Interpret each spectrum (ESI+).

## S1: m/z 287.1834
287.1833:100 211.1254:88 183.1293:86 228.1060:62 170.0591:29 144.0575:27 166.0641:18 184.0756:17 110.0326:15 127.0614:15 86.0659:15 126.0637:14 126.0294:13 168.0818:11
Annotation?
No confident formula. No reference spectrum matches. RT 1.3 min.

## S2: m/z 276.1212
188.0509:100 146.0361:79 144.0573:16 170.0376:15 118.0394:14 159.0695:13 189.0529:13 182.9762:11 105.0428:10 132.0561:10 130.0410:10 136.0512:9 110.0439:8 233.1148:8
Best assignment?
Fragments with one fitting formula: 118.0394 C6H4N3+. No confident formula. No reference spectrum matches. RT 1.4 min.

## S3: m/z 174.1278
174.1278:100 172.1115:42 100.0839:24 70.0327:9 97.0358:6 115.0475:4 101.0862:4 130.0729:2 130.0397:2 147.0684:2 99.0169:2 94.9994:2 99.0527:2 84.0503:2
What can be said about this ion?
The ion is C12H16N+. RT 0.5 min.

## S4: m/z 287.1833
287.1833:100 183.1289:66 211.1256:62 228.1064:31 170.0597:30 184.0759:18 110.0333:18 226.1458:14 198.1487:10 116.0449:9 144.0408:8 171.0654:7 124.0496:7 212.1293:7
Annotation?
No confident formula. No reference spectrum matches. RT 0.6 min.

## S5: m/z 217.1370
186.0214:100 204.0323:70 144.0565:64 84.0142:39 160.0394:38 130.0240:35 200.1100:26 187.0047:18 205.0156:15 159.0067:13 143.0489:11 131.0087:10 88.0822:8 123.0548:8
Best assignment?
Neutral losses: NH3 to 200.1100. No confident formula. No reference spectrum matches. RT 1.1 min.

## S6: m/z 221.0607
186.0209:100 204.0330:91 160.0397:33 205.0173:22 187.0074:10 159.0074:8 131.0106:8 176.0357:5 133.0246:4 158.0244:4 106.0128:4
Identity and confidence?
Reads as calcium adduct ion (CaC6H16N3OCl+). (p = 0.66). RT 1.0 min.

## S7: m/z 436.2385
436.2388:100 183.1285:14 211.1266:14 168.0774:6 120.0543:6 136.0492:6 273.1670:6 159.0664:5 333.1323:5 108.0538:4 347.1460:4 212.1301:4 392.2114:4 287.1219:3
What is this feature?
No confident formula. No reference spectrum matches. RT 1.5 min.

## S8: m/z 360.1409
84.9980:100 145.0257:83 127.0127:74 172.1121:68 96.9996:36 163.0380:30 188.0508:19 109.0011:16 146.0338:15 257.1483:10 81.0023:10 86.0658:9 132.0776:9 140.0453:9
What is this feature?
Fragments with one fitting formula: 172.1121 C12H14N+, 140.0453 C5H6N3O2+. No confident formula. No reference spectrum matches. RT 0.6 min.

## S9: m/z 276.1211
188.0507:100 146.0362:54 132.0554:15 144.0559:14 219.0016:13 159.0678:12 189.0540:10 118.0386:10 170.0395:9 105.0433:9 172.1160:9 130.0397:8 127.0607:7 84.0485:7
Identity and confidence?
Fragments with one fitting formula: 132.0554 C7H6N3+, 130.0397 C7H4N3+. No confident formula. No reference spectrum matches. RT 1.4 min.

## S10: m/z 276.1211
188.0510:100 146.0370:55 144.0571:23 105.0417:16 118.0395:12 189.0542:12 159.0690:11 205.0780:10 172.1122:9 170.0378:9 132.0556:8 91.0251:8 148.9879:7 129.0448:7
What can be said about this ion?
Fragments with one fitting formula: 132.0556 C7H6N3+, 129.0448 C8H5N2+, 118.0395 C6H4N3+. No confident formula. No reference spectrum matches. RT 1.4 min.

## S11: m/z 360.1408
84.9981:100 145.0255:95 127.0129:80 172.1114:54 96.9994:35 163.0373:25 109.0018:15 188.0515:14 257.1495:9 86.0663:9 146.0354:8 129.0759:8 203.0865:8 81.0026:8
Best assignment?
Fragments with one fitting formula: 172.1114 C12H14N+. No confident formula. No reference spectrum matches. RT 0.6 min.

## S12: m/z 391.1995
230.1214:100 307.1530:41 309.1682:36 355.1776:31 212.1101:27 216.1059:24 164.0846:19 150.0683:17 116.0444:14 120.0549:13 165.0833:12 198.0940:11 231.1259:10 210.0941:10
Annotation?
Neutral losses: 2 H2O to 355.1776. Fragments with one fitting formula: 120.0549 C6H6N3+. No confident formula. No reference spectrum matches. RT 0.8 min.

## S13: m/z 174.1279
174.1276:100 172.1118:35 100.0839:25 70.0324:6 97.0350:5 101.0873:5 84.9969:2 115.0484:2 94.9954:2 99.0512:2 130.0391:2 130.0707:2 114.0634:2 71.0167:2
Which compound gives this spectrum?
The ion is C12H16N+. RT 0.6 min.

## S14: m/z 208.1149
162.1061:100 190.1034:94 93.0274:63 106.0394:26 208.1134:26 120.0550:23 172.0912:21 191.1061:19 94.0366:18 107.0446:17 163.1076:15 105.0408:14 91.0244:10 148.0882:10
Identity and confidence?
Neutral losses: H2O to 190.1034. No confident formula. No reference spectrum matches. RT 1.2 min.

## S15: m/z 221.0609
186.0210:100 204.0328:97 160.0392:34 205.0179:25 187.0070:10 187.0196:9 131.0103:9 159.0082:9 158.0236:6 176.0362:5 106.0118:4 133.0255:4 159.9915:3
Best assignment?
Reads as calcium adduct ion (CaC6H16N3OCl+). (p = 0.66). RT 1.1 min.

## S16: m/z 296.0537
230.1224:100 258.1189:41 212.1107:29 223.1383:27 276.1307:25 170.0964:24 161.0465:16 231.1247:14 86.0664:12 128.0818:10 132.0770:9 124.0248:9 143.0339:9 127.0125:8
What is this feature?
Fragments with one fitting formula: 128.0818 C5H10N3O+. No confident formula. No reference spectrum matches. RT 0.3 min.

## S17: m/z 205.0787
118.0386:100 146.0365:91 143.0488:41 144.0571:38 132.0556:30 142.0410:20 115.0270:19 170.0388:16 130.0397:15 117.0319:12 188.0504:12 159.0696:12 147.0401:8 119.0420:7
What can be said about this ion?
No confident formula. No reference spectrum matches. RT 0.6 min.

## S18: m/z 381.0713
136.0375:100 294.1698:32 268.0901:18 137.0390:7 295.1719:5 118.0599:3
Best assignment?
Likely inorganic or metal-containing ion. This scan alone may not settle the call. (p = 0.78). RT 0.3 min.

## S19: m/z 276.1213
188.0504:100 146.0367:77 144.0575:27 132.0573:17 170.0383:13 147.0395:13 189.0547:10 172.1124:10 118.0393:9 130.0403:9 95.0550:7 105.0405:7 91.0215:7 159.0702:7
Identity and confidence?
Fragments with one fitting formula: 118.0393 C6H4N3+. No confident formula. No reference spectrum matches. RT 1.3 min.

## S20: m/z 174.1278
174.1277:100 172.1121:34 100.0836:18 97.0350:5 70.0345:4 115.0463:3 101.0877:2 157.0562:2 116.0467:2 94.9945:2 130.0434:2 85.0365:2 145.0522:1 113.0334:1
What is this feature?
The ion is C12H16N+. RT 0.5 min.

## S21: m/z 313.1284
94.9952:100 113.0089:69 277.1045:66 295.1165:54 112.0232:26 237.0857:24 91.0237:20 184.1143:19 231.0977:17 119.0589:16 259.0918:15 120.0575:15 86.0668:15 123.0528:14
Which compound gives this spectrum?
Tentative composition C15H21O7+. The call may need more than this one scan. Some main peaks are unassigned, so the spectrum may be mixed. RT 1.5 min.

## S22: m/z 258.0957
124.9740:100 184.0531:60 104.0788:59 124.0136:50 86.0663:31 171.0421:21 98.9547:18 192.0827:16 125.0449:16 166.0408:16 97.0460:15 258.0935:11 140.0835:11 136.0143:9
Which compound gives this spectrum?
No confident formula. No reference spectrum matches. RT 0.8 min.

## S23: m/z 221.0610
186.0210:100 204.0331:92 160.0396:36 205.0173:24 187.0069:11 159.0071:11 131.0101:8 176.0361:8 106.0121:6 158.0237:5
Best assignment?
Reads as calcium adduct ion (CaC6H16N3OCl+). (p = 0.66). RT 1.0 min.

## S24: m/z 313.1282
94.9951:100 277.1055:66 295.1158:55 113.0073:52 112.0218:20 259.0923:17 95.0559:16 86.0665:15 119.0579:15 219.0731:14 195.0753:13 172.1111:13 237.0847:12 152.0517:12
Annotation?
Tentative composition C15H21O7+. The call may need more than this one scan. RT 1.4 min.

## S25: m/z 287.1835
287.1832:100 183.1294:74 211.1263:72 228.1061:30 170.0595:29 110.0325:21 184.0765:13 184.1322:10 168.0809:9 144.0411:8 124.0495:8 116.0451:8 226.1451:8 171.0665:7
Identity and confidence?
No confident formula. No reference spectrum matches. RT 0.6 min.

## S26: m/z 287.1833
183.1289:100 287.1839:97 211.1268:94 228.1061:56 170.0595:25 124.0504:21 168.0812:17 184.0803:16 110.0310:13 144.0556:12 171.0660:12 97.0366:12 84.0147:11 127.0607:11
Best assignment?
Fragments with one fitting formula: 124.0504 C5H6N3O+. No confident formula. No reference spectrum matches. RT 1.2 min.

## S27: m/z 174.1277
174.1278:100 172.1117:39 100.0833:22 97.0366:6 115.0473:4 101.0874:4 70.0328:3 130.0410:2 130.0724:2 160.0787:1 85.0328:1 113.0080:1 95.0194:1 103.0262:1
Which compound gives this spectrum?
The ion is C12H16N+. RT 0.6 min.

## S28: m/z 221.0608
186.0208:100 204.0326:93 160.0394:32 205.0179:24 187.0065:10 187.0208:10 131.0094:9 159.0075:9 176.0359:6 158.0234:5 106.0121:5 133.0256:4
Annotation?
Reads as calcium adduct ion (CaC6H16N3OCl+). (p = 0.66). RT 1.1 min.

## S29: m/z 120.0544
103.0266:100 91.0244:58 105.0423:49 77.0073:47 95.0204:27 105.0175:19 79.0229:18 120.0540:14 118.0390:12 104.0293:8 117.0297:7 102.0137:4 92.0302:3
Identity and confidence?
Neutral losses: NH3 to 103.0266. No confident formula. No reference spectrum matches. RT 0.4 min.

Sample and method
Organism or sample type: Clitocybe fragrans
Acquired on: impact HD
Sample: extract: methanol; material: mushroom fruiting body tissue; setting: wild collected, mushroom festival, rural
Title: Mount Pisgah Mushrooms 2019 Samples
